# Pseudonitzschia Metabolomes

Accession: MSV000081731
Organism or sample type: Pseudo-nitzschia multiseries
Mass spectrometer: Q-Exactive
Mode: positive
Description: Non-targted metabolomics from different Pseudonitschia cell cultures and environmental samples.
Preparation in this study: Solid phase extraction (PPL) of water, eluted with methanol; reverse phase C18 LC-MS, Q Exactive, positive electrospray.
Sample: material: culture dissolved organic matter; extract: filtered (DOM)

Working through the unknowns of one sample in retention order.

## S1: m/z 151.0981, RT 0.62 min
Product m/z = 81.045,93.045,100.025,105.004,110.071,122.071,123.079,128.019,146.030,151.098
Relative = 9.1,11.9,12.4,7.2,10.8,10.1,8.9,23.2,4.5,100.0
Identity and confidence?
Best ion formula, uncertain: C7H11N4+. This spectrum alone may not be enough to confirm it. (p = 0.66).
Peak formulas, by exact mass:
  81.045 = C4H5N2+ (loss of C3H6N2)
  93.045 = C5H5N2+ (loss of C2H6N2)
  110.071 = C5H8N3+ (loss of C2H3N)
  122.071 = C6H8N3+ (loss of CH3N)
  123.079 = C6H9N3+•
  151.098 = C7H11N4+ (precursor)

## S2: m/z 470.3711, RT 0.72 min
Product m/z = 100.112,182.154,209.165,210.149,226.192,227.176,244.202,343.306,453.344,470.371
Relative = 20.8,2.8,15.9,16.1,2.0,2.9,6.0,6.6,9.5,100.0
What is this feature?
Best ion formula, uncertain: C24H48N5O4+. (p = 0.80).
Peak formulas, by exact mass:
  100.112 = C6H14N+
  182.154 = C11H20NO+
  209.165 = C12H21N2O+
  210.149 = C12H20NO2+
  226.192 = C12H24N3O+
  227.176 = C12H23N2O2+
  244.202 = C12H26N3O2+
  343.306 = C18H39N4O2+
  453.344 = C24H45N4O4+ (loss of NH3)
  470.371 = C24H48N5O4+ (precursor)

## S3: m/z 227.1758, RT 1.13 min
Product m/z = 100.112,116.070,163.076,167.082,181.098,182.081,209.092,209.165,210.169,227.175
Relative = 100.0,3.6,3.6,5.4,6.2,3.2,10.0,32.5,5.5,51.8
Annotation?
Ion C12H23N2O2+, likely [M+H]+ of C12H22N2O2; structure open. (p = 0.78).
Peak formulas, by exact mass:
  100.112 = C6H14N+
  209.165 = C12H21N2O+ (loss of H2O)
  227.175 = C12H23N2O2+ (precursor)

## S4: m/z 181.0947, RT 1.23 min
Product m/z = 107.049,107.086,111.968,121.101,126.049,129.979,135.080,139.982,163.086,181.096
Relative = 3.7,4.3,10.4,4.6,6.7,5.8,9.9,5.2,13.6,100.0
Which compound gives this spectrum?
Unknown.

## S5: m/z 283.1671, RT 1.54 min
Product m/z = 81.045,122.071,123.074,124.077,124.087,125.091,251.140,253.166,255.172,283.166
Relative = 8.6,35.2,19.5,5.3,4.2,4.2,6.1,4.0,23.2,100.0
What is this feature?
Losses from the precursor: CO to 255.172. Fragments with one fitting formula: 124.087 C6H10N3+, 122.071 C6H8N3+, 81.045 C4H5N2+.

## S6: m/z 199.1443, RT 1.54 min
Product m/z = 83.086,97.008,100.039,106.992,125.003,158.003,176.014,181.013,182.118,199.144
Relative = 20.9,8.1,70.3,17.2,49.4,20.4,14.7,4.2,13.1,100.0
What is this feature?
Ion C10H19N2O2+, likely [M+H]+ of C10H18N2O2; structure open.

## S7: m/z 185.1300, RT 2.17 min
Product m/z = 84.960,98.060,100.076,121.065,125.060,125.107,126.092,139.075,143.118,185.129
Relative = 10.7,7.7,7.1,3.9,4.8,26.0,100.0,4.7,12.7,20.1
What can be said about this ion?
Fragments with one fitting formula: 143.118 C7H15N2O+, 126.092 C7H12NO+, 125.107 C7H13N2+, 100.076 C5H10NO+, 98.060 C5H8NO+.

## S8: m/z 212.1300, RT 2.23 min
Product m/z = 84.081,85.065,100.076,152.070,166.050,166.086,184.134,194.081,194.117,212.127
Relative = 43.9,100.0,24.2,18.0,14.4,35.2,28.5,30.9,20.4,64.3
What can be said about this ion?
Fragments with one fitting formula: 85.065 C5H9O+, 84.081 C5H10N+.

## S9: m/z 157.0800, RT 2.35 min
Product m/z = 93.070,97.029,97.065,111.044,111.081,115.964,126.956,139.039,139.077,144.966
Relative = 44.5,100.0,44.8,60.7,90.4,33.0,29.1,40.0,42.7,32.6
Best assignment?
Fragments with one fitting formula: 93.070 C7H9+.

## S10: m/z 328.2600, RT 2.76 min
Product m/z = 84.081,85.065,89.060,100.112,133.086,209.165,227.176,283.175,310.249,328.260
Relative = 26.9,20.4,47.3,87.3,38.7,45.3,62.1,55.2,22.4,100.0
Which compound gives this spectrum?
Ion C17H34N3O3+, likely [M+H]+ of C17H33N3O3; structure open. (p = 0.89).
Peak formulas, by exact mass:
  84.081 = C5H10N+
  85.065 = C5H9O+
  100.112 = C6H14N+
  209.165 = C12H21N2O+
  227.176 = C12H23N2O2+
  310.249 = C17H32N3O2+ (loss of H2O)
  328.260 = C17H34N3O3+ (precursor)

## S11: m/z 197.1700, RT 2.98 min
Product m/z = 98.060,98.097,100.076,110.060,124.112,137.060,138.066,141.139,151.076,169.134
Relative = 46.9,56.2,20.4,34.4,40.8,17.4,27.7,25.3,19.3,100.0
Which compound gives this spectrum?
Unknown.

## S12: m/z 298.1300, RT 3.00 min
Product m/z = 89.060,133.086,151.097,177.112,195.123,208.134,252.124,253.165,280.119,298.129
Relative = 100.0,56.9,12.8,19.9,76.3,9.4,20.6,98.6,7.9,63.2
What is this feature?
Best ion formula, uncertain: C14H20NO6+. (p = 0.74).
Peak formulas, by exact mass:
  89.060 = C4H9O2+
  133.086 = C6H13O3+
  151.097 = C6H15O4+
  177.112 = C8H17O4+
  208.134 = C12H18NO2+ (loss of C2H2O4)
  252.124 = C13H18NO4+ (loss of CH2O2)
  280.119 = C14H18NO5+ (loss of H2O)
  298.129 = C14H20NO6+ (precursor)

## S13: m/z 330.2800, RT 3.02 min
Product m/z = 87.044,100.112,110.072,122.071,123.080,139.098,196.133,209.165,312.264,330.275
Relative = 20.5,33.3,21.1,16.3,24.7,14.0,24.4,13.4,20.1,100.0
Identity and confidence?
Fragments with one fitting formula: 123.080 C8H11O+, 122.071 C6H8N3+, 110.072 C5H8N3+, 100.112 C6H14N+, 87.044 C4H7O2+.

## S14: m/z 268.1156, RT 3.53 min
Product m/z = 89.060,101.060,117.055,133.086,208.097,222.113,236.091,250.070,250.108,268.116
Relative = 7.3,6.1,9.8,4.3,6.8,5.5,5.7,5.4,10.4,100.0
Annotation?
Ion C11H19NNaO5+, likely [M+Na]+ of C11H19NO5; structure open. This ion alone may not settle the call. (p = 0.86).
Peak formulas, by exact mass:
  89.060 = C4H9O2+
  101.060 = C5H9O2+
  117.055 = C5H9O3+
  133.086 = C6H13O3+
  208.097 = C11H14NO3+ (loss of H5NaO2)
  268.116 = C11H19NNaO5+ (precursor)

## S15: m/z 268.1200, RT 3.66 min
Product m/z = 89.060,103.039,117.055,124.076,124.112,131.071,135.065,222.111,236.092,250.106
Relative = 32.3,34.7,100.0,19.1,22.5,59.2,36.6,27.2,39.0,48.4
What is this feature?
Fragments with one fitting formula: 135.065 C5H11O4+, 131.071 C6H11O3+, 124.112 C8H14N+, 124.076 C7H10NO+, 117.055 C5H9O3+, 103.039 C4H7O3+, 89.060 C4H9O2+.

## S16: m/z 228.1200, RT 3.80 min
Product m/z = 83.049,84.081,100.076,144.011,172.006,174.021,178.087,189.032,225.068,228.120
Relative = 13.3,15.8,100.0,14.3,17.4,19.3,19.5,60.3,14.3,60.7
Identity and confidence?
Fragments with one fitting formula: 100.076 C5H10NO+, 84.081 C5H10N+.

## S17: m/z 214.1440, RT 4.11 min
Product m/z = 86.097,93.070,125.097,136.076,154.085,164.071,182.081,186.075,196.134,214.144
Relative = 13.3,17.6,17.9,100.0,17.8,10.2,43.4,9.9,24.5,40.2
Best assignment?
Ion C11H20NO3+, likely [M+H]+ of C11H19NO3; structure open. (p = 0.76).
Peak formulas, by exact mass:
  86.097 = C5H12N+
  93.070 = C7H9+
  125.097 = C8H13O+ (loss of C3H7NO2)
  136.076 = C8H10NO+ (loss of C3H10O2)
  196.134 = C11H18NO2+ (loss of H2O)
  214.144 = C11H20NO3+ (precursor)

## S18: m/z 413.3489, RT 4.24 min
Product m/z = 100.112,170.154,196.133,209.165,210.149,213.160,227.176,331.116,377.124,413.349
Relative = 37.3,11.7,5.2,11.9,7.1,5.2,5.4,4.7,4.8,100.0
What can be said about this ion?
Formula candidates: C22H45N4O3+ (75% of fragment height). The first would be C22H44N4O3 as [M+H]+. If C22H45N4O3+: main product ions: 227.176 C12H23N2O2+, 213.160 C11H21N2O2+, 210.149 C12H20NO2+, 209.165 C12H21N2O+, 196.133 C11H18NO2+, 170.154 C10H20NO+, 100.112 C6H14N+.

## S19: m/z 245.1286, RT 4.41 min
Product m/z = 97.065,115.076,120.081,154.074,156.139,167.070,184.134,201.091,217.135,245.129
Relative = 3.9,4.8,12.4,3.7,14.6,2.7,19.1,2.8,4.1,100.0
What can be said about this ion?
Ion C14H17N2O2+, likely [M+H]+ of C14H16N2O2; structure open.

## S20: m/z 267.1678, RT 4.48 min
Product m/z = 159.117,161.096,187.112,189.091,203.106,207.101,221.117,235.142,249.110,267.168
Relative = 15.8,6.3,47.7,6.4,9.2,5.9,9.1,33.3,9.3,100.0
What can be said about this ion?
Best ion formula, uncertain: C12H24N2NaO3+. This spectrum alone may not be enough to confirm it.

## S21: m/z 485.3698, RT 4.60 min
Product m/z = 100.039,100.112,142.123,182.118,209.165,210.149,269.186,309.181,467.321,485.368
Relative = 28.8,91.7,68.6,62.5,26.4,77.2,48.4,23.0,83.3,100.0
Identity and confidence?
Ion C25H49N4O5+, likely [M+H]+ of C25H48N4O5; structure open. This scan alone may not settle the call. (p = 0.89).
Peak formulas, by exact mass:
  100.039 = C4H6NO2+
  100.112 = C6H14N+
  142.123 = C8H16NO+
  182.118 = C10H16NO2+
  209.165 = C12H21N2O+
  210.149 = C12H20NO2+
  269.186 = C14H25N2O3+
  485.368 = C25H49N4O5+ (precursor)

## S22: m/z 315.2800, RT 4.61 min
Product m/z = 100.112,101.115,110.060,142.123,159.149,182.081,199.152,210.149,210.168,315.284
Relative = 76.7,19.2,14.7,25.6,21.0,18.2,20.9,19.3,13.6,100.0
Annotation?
Fragments with one fitting formula: 110.060 C6H8NO+, 100.112 C6H14N+.

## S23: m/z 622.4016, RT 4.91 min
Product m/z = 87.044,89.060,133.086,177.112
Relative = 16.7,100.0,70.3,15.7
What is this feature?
Ion C27H60NO14+, likely [M+NH4]+ of C27H56O14; structure open. (p = 0.85).
Peak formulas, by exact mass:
  87.044 = C4H7O2+
  89.060 = C4H9O2+
  133.086 = C6H13O3+
  177.112 = C8H17O4+
Candidates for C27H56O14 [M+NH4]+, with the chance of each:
  COCCOCCOCCOCCOCCOCCOCCOCCOCCOCCOCCOCCOCCO: 24%
  OCCOCCOCCOCCOCCOCCOCCCOCCOCCOCCOCCOCCOCCO (in silico): 4%
  CC(COCCOCCOCCOCCOCCOCCO)OCCOCCOCCOCCOCCOCCO (in silico): 3%
  CC(O)COCCOCCOCCOCCOCCOCCOCCOCCOCCOCCOCCOCCO (in silico): 3%
  something else: 66%

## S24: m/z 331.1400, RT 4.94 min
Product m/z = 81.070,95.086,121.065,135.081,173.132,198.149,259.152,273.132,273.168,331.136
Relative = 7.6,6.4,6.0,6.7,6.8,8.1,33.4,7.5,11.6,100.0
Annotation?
Fragments with one fitting formula: 135.081 C9H11O+, 121.065 C8H9O+, 95.086 C7H11+, 81.070 C6H9+.

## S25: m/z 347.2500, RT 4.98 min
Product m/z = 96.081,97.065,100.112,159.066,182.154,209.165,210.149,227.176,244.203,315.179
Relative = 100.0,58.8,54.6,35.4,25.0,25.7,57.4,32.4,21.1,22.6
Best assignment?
Fragments with one fitting formula: 100.112 C6H14N+, 97.065 C6H9O+, 96.081 C6H10N+.

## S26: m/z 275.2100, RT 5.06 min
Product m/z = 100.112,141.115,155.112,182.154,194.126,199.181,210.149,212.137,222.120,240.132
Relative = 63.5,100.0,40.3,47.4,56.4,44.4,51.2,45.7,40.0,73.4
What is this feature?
Fragments with one fitting formula: 100.112 C6H14N+.

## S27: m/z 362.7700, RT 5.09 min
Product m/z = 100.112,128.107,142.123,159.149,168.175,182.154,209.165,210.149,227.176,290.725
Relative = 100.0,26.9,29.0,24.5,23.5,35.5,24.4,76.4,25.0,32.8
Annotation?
Fragments with one fitting formula: 159.149 C8H19N2O+, 142.123 C8H16NO+, 128.107 C7H14NO+, 100.112 C6H14N+.

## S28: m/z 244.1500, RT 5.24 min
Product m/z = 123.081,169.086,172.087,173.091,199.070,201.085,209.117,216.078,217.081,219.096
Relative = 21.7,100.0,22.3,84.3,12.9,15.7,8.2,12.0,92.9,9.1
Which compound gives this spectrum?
No confident match or formula.

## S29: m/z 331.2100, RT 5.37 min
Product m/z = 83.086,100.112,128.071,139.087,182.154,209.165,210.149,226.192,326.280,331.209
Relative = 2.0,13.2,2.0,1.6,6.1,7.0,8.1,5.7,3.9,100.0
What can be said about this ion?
The ion is C15H32NaO6+. This ion alone may not settle the call.

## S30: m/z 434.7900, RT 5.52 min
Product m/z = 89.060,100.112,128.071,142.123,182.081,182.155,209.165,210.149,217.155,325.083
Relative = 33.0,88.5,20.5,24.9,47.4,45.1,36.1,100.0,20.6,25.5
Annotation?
Fragments with one fitting formula: 142.123 C8H16NO+, 128.071 C6H10NO2+, 100.112 C6H14N+, 89.060 C4H9O2+.

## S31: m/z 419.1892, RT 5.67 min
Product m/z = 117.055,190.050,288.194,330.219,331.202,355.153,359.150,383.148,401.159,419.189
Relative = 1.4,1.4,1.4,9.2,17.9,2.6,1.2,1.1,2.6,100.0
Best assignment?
The ion is C17H32NaO10+. This ion alone may not settle the call.

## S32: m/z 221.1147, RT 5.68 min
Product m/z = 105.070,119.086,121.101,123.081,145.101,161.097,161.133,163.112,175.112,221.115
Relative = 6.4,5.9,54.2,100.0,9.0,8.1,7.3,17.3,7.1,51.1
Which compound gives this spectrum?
Ion C11H18NaO3+, likely [M+Na]+ of C11H18O3; structure open. (p = 0.80).
Peak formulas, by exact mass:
  105.070 = C8H9+
  119.086 = C9H11+
  121.101 = C9H13+
  123.081 = C8H11O+ (loss of C3H7NaO2)
  145.101 = C11H13+ (loss of H5NaO3)
  161.097 = C11H13O+ (loss of H5NaO2)
  163.112 = C11H15O+ (loss of H3NaO2)
  221.115 = C11H18NaO3+ (precursor)

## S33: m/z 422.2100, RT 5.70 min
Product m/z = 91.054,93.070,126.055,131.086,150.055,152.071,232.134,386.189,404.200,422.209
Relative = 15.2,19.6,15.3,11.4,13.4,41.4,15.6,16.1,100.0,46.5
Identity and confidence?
Formula candidates: C23H33ClNO4+ (94% of fragment height). Losses from the precursor: H2O to 404.200, 2 H2O to 386.189. Fragments with one fitting formula: 152.071 C8H10NO2+, 131.086 C10H11+, 126.055 C6H8NO2+, 93.070 C7H9+, 91.054 C7H7+.

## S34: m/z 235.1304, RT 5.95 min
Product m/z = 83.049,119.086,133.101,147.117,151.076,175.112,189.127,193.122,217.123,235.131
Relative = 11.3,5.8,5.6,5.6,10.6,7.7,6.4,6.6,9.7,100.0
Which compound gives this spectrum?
Best ion formula, uncertain: C12H20NaO3+. May be an in-source fragment. (p = 0.78).
Peak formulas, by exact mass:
  83.049 = C5H7O+
  119.086 = C9H11+
  133.101 = C10H13+
  147.117 = C11H15+ (loss of CH5NaO3)
  151.076 = C9H11O2+ (loss of C3H9NaO)
  175.112 = C12H15O+ (loss of H5NaO2)
  193.122 = C12H17O2+ (loss of H3NaO)
  235.131 = C12H20NaO3+ (precursor)
